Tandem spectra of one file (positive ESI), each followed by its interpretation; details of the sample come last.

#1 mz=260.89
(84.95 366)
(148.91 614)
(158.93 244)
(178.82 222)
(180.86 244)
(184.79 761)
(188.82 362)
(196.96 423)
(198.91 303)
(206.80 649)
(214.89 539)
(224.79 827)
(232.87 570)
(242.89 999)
Likely inorganic or metal-containing ion. Confidence 0.65. Retention time: 184 s.

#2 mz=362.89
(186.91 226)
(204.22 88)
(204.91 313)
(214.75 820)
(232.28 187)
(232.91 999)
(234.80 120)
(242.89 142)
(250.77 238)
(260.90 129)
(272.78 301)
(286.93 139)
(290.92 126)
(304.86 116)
Likely inorganic or metal-containing ion. Confidence 0.65. Retention time: 182 s.

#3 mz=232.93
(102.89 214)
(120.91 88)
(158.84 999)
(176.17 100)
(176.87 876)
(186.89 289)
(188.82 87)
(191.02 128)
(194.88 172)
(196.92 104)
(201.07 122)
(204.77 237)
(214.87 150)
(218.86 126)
Likely inorganic or metal-containing ion. Confidence 0.65. Retention time: 185 s.

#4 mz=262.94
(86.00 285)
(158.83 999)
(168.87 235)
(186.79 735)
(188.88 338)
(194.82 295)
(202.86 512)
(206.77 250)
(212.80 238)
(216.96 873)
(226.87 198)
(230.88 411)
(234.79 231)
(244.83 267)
Likely inorganic or metal-containing ion. Confidence 0.65. Retention time: 186 s.

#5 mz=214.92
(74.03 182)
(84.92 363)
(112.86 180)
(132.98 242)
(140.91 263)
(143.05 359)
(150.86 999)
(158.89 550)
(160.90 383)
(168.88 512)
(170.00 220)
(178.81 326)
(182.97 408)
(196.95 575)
Likely inorganic or metal-containing ion. Confidence 0.65. Retention time: 185 s.

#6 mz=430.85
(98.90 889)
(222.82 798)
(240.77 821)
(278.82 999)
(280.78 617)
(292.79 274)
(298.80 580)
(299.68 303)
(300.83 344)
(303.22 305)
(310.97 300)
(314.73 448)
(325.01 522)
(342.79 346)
Likely inorganic or metal-containing ion. Confidence 0.65. Retention time: 186 s.

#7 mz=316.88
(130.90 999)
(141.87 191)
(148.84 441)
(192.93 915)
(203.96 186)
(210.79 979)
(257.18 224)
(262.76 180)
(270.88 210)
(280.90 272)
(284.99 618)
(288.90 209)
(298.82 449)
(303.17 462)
Likely inorganic or metal-containing ion. Confidence 0.65. Retention time: 188 s.

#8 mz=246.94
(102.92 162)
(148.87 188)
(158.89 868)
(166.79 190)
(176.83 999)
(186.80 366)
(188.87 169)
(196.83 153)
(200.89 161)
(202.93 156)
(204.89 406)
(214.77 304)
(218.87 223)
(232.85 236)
Likely inorganic or metal-containing ion. Confidence 0.65. Retention time: 184 s.

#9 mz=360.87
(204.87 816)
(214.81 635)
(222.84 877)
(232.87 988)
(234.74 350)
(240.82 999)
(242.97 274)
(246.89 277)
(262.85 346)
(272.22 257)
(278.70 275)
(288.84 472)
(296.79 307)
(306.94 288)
Likely inorganic or metal-containing ion. Confidence 0.65. Retention time: 184 s.

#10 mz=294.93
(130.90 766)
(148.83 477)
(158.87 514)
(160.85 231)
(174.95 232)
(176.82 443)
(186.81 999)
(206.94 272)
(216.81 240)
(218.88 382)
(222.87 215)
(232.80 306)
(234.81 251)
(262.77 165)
Likely inorganic or metal-containing ion. Confidence 0.65. Retention time: 183 s.

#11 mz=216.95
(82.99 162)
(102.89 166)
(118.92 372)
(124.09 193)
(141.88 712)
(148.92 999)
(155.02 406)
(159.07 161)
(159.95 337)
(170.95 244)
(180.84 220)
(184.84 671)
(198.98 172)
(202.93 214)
Likely inorganic or metal-containing ion. Confidence 0.65. Retention time: 186 s.

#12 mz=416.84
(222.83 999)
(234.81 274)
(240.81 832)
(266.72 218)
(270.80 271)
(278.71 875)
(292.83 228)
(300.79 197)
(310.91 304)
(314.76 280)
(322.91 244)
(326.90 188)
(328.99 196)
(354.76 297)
Likely inorganic or metal-containing ion. Confidence 0.65. Retention time: 186 s.

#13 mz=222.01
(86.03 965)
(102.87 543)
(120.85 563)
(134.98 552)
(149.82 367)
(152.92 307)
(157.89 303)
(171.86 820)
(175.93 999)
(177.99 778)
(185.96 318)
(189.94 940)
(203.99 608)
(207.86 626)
Likely inorganic or metal-containing ion. Confidence 0.65. Retention time: 188 s.

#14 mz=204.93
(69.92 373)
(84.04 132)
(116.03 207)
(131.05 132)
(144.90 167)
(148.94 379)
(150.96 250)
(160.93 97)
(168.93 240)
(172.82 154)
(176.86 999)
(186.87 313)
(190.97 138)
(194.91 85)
Likely inorganic or metal-containing ion. Confidence 0.65. Retention time: 184 s.

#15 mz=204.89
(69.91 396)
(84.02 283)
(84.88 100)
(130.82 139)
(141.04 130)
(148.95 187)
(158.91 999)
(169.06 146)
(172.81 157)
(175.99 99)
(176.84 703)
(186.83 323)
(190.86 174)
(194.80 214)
Likely inorganic or metal-containing ion. Confidence 0.65. Retention time: 188 s.

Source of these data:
Source given for the study: grassland soil
Acquired on: Orbitrap Fusion
Study design: Water extract of grassland soil from a prairie biological station was analysed by LC-MS as a tutorial dataset.
Preparation in this study: Soil extracted with water; analysed by LC-MS on an Orbitrap Fusion.
This injection: method: Orbitrap Fusion; material: soil; extract: water; setting: prairie grassland
Title: Konza Prairie soil LCMS analysis
MassIVE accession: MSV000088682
